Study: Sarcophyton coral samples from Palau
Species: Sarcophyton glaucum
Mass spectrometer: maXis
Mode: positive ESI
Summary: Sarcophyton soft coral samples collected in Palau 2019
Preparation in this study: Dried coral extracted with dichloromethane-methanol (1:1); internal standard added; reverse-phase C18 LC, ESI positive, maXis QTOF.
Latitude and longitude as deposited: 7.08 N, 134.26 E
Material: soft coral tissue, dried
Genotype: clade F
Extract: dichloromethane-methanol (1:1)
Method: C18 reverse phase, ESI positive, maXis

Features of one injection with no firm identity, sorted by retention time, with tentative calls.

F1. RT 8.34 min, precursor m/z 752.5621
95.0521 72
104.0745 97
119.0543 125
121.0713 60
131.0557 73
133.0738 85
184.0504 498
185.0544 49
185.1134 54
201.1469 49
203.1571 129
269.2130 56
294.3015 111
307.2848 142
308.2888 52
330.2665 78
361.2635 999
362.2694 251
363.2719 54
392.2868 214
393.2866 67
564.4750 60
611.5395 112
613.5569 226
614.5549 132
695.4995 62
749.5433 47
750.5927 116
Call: Best ion formula, uncertain: C43H79NO7P+. A better scan would help confirm this.

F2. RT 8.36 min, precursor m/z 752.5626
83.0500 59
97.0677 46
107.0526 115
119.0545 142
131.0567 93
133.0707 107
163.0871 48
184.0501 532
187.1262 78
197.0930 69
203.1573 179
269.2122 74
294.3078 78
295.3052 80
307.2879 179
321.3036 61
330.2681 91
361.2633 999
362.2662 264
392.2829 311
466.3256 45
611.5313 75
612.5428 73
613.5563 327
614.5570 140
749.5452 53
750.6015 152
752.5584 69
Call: Best ion formula, uncertain: C43H79NO7P+. A better scan would help confirm this.

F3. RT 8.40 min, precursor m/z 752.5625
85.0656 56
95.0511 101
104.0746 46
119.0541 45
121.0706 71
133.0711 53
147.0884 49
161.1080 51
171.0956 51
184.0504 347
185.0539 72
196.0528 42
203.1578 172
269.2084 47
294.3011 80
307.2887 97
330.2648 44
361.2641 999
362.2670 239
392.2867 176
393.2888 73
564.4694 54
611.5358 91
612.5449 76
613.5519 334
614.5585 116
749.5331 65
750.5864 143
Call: Best ion formula, uncertain: C43H79NO7P+. A better scan would help confirm this.
Assigned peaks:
- 85.0656: C5H9O+
- 330.2648: C18H36NO4+

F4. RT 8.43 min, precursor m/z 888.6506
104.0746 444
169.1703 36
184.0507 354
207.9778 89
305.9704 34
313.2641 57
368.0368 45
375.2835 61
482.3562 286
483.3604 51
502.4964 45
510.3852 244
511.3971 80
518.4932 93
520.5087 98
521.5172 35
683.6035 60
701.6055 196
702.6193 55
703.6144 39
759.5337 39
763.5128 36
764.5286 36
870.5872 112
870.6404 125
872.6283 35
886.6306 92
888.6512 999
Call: Losses from the precursor: H2O to 870.6404. Low-mass fragments fit 169.1703 C10H21N2+.

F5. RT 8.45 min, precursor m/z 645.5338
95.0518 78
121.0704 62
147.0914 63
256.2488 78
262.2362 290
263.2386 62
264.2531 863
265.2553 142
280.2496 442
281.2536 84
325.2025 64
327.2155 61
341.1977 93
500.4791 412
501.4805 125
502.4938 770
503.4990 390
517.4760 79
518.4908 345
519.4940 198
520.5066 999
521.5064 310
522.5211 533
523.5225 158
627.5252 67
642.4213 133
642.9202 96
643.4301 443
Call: Low-mass fragments fit 147.0914 C9H11N2+.

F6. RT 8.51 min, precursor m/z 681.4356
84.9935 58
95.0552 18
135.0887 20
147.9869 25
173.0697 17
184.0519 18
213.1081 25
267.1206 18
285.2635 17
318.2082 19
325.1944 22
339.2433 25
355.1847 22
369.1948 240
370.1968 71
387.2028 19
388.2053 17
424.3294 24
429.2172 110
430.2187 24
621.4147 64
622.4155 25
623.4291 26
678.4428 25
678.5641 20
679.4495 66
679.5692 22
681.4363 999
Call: Losses from the precursor: C2H4O2 to 621.4147.

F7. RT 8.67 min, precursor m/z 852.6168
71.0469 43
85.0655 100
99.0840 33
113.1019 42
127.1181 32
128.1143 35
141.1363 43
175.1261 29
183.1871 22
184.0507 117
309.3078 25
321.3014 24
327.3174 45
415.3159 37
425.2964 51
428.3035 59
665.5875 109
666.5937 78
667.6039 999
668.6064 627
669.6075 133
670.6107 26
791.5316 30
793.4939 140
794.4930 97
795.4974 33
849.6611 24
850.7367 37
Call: Best ion formula, uncertain: C48H87NO9P+.
Assigned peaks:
- 85.0655: C5H9O+
- 665.5875: C45H77O3+
- 666.5937: C41H81NO3P+
- 667.6039: C45H79O3+

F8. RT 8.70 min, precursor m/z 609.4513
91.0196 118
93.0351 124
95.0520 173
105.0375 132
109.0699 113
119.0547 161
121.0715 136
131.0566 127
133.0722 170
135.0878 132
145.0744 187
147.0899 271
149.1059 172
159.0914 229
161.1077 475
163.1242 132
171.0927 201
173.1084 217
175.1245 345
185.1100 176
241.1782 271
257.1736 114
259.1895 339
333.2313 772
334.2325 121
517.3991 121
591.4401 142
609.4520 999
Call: Losses from the precursor: H2O to 591.4401. Low-mass fragments fit 161.1077 C10H13N2+, 159.0914 C10H11N2+. Often a marker: 159.0914 (tryptophan immonium); isomers are possible.

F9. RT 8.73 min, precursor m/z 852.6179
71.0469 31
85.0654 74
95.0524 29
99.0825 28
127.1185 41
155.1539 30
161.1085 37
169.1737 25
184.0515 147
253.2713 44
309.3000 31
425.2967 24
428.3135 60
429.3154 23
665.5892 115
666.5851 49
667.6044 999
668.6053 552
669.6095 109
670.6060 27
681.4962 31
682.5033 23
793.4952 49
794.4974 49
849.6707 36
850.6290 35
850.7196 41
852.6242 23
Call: Best ion formula, uncertain: C48H87NO9P+.
Assigned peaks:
- 85.0654: C5H9O+
- 428.3135: C20H47NO6P+
- 665.5892: C45H77O3+
- 667.6044: C45H79O3+

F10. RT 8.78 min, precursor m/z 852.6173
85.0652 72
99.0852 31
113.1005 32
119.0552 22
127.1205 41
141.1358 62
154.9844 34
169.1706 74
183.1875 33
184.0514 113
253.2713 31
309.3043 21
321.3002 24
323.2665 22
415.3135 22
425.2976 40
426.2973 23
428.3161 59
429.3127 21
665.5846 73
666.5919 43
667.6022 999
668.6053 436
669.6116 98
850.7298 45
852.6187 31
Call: Best ion formula, uncertain: C48H87NO9P+.
Assigned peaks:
- 85.0652: C5H9O+
- 428.3161: C27H42NO3+
- 667.6022: C45H79O3+
- 852.6187: C48H87NO9P+ (precursor)

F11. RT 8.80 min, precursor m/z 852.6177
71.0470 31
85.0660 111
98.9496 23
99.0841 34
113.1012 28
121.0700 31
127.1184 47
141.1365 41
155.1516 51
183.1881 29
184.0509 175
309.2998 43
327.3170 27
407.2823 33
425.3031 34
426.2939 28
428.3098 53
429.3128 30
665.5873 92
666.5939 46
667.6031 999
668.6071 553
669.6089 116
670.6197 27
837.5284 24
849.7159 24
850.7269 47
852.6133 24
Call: Best ion formula, uncertain: C48H87NO9P+.
Assigned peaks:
- 665.5873: C45H77O3+
- 666.5939: C41H81NO3P+
- 667.6031: C45H79O3+
- 852.6133: C48H87NO9P+ (precursor)

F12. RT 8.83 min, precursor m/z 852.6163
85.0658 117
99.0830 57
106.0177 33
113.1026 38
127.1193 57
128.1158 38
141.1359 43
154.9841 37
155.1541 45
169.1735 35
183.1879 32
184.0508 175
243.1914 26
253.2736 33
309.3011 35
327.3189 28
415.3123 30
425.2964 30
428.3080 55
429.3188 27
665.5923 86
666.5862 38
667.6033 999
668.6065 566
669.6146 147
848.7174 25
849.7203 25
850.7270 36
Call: Best ion formula, uncertain: C48H87NO9P+.
Assigned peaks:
- 85.0658: C5H9O+
- 667.6033: C45H79O3+

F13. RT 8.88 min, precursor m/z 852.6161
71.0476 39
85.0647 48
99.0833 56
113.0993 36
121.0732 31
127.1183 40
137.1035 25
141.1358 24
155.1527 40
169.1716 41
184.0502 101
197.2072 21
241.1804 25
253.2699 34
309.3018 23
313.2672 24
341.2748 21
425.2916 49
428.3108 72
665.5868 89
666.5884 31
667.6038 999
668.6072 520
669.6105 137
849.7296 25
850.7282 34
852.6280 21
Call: Best ion formula, uncertain: C48H87NO9P+.
Assigned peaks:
- 85.0647: C5H9O+
- 667.6038: C45H79O3+

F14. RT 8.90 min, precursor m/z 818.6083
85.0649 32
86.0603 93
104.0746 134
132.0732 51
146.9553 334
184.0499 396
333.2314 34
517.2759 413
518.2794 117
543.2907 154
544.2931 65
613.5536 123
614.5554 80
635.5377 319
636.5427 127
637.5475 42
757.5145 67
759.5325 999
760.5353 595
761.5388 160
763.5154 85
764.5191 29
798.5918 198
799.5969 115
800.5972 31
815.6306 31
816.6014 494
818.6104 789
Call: Losses from the precursor: C3H9N to 759.5325. Low-mass fragments fit 86.0603 C4H8NO+.

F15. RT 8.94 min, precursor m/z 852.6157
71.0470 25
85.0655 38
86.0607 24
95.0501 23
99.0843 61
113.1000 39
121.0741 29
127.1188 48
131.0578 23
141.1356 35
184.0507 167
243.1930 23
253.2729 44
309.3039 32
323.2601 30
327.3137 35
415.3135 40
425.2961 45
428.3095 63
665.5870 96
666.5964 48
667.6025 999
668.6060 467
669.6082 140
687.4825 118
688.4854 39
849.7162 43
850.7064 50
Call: Best ion formula, uncertain: C48H87NO9P+.
Assigned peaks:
- 665.5870: C45H77O3+
- 666.5964: C41H81NO3P+
- 667.6025: C45H79O3+

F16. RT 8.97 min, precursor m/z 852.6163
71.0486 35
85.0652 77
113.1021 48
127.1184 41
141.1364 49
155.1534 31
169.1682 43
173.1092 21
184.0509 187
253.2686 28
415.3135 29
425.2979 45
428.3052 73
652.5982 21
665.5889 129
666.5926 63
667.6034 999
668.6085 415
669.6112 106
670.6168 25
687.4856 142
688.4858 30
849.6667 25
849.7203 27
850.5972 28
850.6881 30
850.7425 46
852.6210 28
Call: Best ion formula, uncertain: C48H87NO9P+.
Assigned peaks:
- 85.0652: C5H9O+
- 184.0509: C12H8O2+•
- 665.5889: C45H77O3+
- 667.6034: C45H79O3+
- 852.6210: C48H87NO9P+ (precursor)

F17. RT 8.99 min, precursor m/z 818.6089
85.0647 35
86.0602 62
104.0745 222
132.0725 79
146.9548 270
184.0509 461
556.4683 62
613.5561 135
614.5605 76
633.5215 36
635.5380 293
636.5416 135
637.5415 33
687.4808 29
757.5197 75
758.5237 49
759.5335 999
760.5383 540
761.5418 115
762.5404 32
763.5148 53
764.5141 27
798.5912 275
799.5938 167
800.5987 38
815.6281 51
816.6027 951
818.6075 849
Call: Losses from the precursor: C3H9N to 759.5335. Low-mass fragments fit 86.0602 C4H8NO+.

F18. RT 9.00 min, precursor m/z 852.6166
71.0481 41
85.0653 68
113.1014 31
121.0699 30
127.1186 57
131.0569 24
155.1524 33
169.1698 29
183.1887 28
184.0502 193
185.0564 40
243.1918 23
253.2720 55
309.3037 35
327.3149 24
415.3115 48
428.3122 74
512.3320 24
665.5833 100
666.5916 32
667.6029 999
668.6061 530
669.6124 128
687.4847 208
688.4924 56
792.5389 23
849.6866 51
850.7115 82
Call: Best ion formula, uncertain: C48H87NO9P+.
Assigned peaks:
- 85.0653: C5H9O+
- 428.3122: C20H47NO6P+
- 665.5833: C38H82O6P+
- 667.6029: C45H79O3+
- 688.4924: C37H71NO8P+

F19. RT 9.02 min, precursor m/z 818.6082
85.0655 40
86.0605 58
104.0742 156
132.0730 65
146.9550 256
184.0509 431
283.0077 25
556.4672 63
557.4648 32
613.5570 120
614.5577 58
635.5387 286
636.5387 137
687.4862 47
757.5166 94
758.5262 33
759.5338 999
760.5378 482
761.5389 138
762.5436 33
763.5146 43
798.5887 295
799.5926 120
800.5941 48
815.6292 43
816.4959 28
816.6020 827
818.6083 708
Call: Losses from the precursor: C3H9N to 759.5338. Low-mass fragments fit 86.0605 C4H8NO+.
